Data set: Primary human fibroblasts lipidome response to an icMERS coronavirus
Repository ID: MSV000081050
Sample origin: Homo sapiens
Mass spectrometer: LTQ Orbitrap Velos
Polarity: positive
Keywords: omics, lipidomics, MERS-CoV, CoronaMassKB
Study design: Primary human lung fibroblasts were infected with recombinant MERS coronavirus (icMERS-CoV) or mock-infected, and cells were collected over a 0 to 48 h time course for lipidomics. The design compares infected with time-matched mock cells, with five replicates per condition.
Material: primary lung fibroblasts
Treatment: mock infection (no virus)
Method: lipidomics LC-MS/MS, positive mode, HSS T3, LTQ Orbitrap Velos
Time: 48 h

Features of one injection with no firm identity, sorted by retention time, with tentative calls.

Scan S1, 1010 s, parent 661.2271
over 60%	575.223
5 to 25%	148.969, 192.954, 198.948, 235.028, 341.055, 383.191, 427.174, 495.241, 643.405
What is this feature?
Tentative composition C36H37O12+. This scan alone may not settle the call.

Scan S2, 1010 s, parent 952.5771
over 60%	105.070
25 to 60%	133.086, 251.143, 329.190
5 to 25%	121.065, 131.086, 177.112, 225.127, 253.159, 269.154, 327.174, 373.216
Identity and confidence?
By mass alone: 133.086 C6H13O3+, 131.086 C10H11+, 121.065 C8H9O+, 105.070 C8H9+.

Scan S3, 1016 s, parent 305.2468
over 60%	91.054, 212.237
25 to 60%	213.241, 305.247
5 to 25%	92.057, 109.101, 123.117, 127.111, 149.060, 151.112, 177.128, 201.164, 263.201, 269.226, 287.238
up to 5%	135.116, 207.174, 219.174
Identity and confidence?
Ion C20H33O2+, likely [M+H]+ of C20H32O2; structure open.

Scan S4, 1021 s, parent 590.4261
over 60%	133.086, 291.232 [C19H31O2+]
25 to 60%	121.065 [C8H9O+], 165.091 [C10H13O2+], 247.206 [C17H27O+]
5 to 25%	135.081 [C9H11O+], 147.081 [C10H11O+], 149.096 [C10H13O+], 163.112 [C11H15O+], 177.112, 191.107 [C12H15O2+], 209.117 [C12H17O3+], 531.249
up to 5%	273.221 [C19H29O+], 503.212
What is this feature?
Tentatively CCCCCCCCCc1ccc(OCCOCCOCCOCCOCCOCCOCCOCCO)cc1 or a related isomer (C31H56O9, [M+NH4]+). Class: Phenol ethers.
Candidates for C31H56O9 [M+NH4]+, with the chance of each: CCCCCCCCCc1ccc(OCCOCCOCCOCCOCCOCCOCCOCCO)cc1, p=23%; CCCCCCC(C)(C)c1ccc(OCCOCCOCCOCCOCCOCCOCCOCCO)cc1, p=8%; CCCCC(CCCC)c1ccc(OCCOCCOCCOCCOCCOCCOCCOCCO)cc1, p=4%; CCC(C)CCC(CC)c1ccc(OCCOCCOCCOCCOCCOCCOCCOCCO)cc1, p=4%; other, p=61%

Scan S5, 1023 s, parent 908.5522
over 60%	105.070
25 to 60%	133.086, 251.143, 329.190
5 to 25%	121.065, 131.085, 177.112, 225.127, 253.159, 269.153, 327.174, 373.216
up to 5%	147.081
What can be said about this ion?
By mass alone: 133.086 C6H13O3+, 131.085 C10H11+, 121.065 C8H9O+, 105.070 C8H9+.

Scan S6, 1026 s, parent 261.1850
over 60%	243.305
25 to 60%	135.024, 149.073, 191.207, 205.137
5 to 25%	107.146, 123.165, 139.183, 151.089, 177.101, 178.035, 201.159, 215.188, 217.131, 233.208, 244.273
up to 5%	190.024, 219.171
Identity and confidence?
Ion formula C17H25O2+; adduct and structure open. This scan alone may not settle the call. Some main peaks are unassigned, so the spectrum may be mixed.

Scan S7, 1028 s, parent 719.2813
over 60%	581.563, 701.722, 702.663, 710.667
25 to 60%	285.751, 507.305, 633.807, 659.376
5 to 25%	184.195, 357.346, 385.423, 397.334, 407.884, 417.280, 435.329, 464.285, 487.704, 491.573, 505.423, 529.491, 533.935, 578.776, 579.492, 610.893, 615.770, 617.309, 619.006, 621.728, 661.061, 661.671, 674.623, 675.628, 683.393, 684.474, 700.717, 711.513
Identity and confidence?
Tentative composition C38H43N2O12+. Another ion of the same compound would help confirm this. Some main peaks are unassigned, so the spectrum may be mixed.

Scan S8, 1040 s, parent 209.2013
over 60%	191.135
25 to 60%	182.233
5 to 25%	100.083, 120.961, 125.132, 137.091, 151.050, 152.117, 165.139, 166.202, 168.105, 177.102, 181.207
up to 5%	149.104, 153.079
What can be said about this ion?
Ion formula C13H25N2+; adduct and structure open. This scan alone may not settle the call. Some main peaks are unassigned, so the spectrum may be mixed.

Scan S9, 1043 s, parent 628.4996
over 60%	133.086 [C6H13O3+]
5 to 25%	97.100 [C7H13+], 99.041, 100.055, 117.091 [C6H13O2+], 128.953, 171.013 [C3H7O8+], 177.113 [C8H17O4+], 216.151, 226.076, 373.125, 420.878, 460.448, 485.203, 487.525, 560.635, 571.369
up to 5%	110.926
Identity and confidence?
Tentatively CCCCCCCCCCCCCCOCCOCCOCCOCCOCCOCCOCCOCCOCCO or a related isomer (C32H66O10, [M+NH4]+).
Candidates for C32H66O10 [M+NH4]+, with the chance of each: CCCCCCCCCCCCCCOCCOCCOCCOCCOCCOCCOCCOCCOCCO, p=39%; CCCCCCCCCCCCOCC(CC)OCCOCCOCCOCCOCCOCCOCCOCCO, p=6%; CCCCCCCCCCCCOCCCCOCCOCCOCCOCCOCCOCCOCCOCCO, p=6%; CCCCCCCCOCCOCCOCCOCCOCCOCCOCCOCCOCCOCCCCCC, p=3%; CCCCCCCOCCOCCOCCOCCOCCOCCOCCOCCOCCOCCCCCCC, p=3%; other, p=43%

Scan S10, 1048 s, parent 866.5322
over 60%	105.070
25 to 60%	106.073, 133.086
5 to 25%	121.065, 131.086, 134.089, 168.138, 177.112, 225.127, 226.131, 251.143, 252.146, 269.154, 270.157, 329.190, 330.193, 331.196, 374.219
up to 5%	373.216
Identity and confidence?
By mass alone: 168.138 C10H18NO+, 133.086 C6H13O3+, 131.086 C10H11+, 121.065 C8H9O+, 105.070 C8H9+.

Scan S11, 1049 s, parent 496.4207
over 60%	133.086
25 to 60%	177.112
5 to 25%	184.073, 283.175 [C12H27O7+]
up to 5%	97.101 [C7H13+], 195.123 [C8H19O5+]
What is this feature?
Tentatively 3,6,9,12,15,18-Hexaoxadotriacontan-1-ol, CCCCCCCCCCCCCCOCCOCCOCCOCCOCCOCCO or a related isomer (C26H54O7, [M+NH4]+). Class: Organooxygen compounds.
Candidates for C26H54O7 [M+NH4]+, with the chance of each: 3,6,9,12,15,18-Hexaoxadotriacontan-1-ol, CCCCCCCCCCCCCCOCCOCCOCCOCCOCCOCCO, p=43%; CCCCCCCCCCCCC(C)OCCOCCOCCOCCOCCOCCO (in silico), p=7%; other, p=50%

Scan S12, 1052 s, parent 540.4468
over 60%	133.086
25 to 60%	479.186
5 to 25%	97.101 [C7H13+], 128.953, 143.043, 177.112, 230.289, 377.367, 442.192
up to 5%	97.050, 121.143, 125.086, 204.851, 241.216 [C15H29O2+], 247.762, 258.116, 362.103
Which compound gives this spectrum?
Ion C28H62NO8+, likely [M+NH4]+ of C28H58O8; structure open. Class: Organooxygen compounds.
Candidates for C28H58O8 [M+NH4]+, with the chance of each: CCCCCCCCCCCCCCOCCOCCOCCOCCOCCOCCOCCO, p=46%; CCCCCCCCCCOCCOCCOCCOCCOCCOCCOCCOCCCC, p=4%; other, p=50%

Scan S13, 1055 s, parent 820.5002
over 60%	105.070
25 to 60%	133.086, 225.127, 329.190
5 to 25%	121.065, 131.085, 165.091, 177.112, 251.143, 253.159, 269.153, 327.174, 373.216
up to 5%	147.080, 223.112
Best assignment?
By mass alone: 133.086 C6H13O3+, 131.085 C10H11+, 121.065 C8H9O+, 105.070 C8H9+.

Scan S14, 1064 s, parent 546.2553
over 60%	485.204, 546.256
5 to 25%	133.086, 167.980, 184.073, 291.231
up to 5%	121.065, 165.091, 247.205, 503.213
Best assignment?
By mass alone: 133.086 C6H13O3+.

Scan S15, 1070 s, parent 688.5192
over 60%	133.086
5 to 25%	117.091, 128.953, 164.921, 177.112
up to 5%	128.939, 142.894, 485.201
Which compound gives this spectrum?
By mass alone: 133.086 C6H13O3+, 117.091 C6H13O2+.

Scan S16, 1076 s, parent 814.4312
over 60%	135.080 [C9H11O+]
25 to 60%	419.221 [C27H31O4+]
5 to 25%	107.049 [C7H7O+], 325.180 [C21H25O3+]
up to 5%	184.073
Annotation?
Tentatively CC(C)(c1ccc(O)cc1)c1ccc(OCC(O)COc2ccc(C(C)(C)c3ccc(OCC(O)COc4ccc(C(C)(C)c5ccc(O)cc5)cc4)cc3)cc2)cc1 or a related isomer (C51H56O8, [M+NH4]+). Class: Benzene and substituted derivatives.
Candidates for C51H56O8 [M+NH4]+, with the chance of each: CC(C)(c1ccc(O)cc1)c1ccc(OCC(O)COc2ccc(C(C)(C)c3ccc(OCC(O)COc4ccc(C(C)(C)c5ccc(O)cc5)cc4)cc3)cc2)cc1, p=42%; other, p=58%
